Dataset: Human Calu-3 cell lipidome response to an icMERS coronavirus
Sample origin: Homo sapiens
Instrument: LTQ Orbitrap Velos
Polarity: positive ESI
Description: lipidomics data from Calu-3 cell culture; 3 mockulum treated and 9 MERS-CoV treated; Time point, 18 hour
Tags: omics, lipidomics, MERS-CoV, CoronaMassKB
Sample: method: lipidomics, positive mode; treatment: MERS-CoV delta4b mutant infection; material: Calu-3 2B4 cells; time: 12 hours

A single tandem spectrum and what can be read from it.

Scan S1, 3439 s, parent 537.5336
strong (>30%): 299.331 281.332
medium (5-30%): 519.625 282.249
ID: Tentative composition C34H69N2O2+. A better scan would help confirm this. Some main peaks are unassigned, so the spectrum may be mixed.
